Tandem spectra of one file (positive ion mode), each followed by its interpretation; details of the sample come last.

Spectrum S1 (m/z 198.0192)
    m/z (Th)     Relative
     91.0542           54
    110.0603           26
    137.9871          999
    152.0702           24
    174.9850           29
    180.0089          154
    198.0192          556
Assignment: Neutral losses: H2O to 180.0089. No confident formula. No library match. It comes off at 7.3 min.

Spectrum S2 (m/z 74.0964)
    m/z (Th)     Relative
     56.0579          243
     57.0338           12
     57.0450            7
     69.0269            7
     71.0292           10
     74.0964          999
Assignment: Ion formula C4H12N+; adduct and structure open. It comes off at 7.4 min.

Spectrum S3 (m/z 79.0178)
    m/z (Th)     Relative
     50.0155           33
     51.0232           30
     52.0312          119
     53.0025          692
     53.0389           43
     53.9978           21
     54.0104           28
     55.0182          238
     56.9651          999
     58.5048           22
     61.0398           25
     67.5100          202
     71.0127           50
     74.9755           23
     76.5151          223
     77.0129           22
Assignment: Ion formula C5H3O+; adduct and structure open. Possibly formed in the source. It comes off at 7.4 min.

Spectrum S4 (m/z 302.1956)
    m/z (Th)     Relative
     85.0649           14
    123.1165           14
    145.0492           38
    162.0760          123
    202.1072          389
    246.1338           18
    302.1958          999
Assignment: Likely CC1(C)CC(O)CC(C)(C)N1CCOC(=O)CCC(=O)O (C15H27NO5, [M+H]+). It comes off at 7.3 min.
Structure candidates for C15H27NO5 [M+H]+, most likely first: CC1(C)CC(O)CC(C)(C)N1CCOC(=O)CCC(=O)O 0.73; none of these 0.27
Fragment ions: 145.0492 C6H9O4+ (*CCOC(=O)CCC(=O)O); 162.0760 C6H12NO4+ (loss of C9H16O); 202.1072 C9H16NO4+ (loss of C6H12O); 246.1338 C11H20NO5+ (loss of C4H8); 302.1958 precursor

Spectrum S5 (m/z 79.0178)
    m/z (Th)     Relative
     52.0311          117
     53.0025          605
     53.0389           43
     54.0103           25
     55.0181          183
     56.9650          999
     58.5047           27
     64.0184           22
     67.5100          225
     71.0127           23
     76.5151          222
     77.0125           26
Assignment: Ion formula C5H3O+; adduct and structure open. Possibly formed in the source. It comes off at 7.3 min.

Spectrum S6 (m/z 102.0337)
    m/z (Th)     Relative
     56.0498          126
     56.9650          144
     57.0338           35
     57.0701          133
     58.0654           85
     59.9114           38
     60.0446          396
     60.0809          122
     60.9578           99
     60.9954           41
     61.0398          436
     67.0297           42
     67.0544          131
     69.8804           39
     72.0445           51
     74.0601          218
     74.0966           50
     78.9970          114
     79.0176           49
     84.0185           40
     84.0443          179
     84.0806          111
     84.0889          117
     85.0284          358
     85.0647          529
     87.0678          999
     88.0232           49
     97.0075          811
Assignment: Ion formula C7H4N+; adduct and structure open. Another ion of the same compound would help confirm this. It comes off at 7.3 min.

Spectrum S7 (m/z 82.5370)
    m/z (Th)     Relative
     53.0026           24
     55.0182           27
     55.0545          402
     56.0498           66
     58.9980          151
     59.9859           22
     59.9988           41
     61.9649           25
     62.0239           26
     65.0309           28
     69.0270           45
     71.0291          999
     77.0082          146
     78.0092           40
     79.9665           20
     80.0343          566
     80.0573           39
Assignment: No confident formula. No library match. It comes off at 7.2 min.

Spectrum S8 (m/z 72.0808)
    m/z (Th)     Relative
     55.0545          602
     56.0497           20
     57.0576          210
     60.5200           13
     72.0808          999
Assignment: Ion C4H10N+, likely [M+H]+ of C4H9N; structure open. It comes off at 7.3 min.
Structure candidates, most likely first: Pyrrolidine, C1CCNC1 as [M+H]+ 0.19; 1-amino-2-methylpropan-2-ol, CC(C)(O)CN as [M+H-H2O]+ 0.05; none of these 0.76
Fragment ions: 55.0545 C4H7+ (loss of NH3); 72.0808 precursor

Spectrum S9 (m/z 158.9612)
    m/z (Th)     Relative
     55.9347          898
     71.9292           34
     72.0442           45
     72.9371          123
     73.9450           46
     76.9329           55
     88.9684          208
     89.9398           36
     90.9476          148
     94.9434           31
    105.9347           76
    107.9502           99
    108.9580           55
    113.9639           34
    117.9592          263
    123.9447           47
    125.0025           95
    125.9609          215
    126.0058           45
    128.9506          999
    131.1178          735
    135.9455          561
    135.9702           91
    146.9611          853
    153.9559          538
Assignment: Reads as inorganic or metal-containing ion. It comes off at 7.3 min.

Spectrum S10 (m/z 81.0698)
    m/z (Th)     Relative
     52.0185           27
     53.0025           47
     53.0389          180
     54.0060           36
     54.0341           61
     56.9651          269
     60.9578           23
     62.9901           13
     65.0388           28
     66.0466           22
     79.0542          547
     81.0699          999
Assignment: Ion formula probably C6H9+. The call may need more than this one scan. It comes off at 7.3 min.

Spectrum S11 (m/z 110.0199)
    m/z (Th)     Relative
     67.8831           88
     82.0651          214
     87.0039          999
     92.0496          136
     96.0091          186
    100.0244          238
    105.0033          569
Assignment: No confident formula. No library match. It comes off at 7.3 min.

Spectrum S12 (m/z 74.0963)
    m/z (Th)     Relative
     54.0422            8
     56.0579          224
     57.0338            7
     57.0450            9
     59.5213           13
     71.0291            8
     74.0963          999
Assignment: Ion formula C4H12N+; adduct and structure open. It comes off at 7.3 min.

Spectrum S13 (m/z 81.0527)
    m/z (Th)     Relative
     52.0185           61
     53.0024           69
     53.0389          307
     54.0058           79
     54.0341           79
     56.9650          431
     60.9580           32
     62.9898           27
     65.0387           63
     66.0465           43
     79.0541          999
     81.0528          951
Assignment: No confident formula. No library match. It comes off at 7.3 min.

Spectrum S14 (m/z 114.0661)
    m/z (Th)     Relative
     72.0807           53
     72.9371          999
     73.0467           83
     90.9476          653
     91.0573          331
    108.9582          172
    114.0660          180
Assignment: Ion formula probably C4H8N3O+. The call may need more than this one scan. Some main peaks are unassigned, so the spectrum may be mixed. It comes off at 7.3 min.

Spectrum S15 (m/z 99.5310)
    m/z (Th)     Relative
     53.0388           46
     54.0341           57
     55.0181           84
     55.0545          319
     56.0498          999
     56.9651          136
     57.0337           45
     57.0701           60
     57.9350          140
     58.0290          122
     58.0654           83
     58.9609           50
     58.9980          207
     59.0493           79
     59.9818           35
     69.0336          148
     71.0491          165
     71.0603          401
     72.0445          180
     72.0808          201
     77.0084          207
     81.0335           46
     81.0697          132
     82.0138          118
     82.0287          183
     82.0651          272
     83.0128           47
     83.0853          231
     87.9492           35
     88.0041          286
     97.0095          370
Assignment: No confident formula. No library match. It comes off at 7.3 min.

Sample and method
Organism or sample type: Homo sapiens
Sample metadata: material: plasma; method: LC-MS/MS positive, data-dependent MS2 setting IE0
Study: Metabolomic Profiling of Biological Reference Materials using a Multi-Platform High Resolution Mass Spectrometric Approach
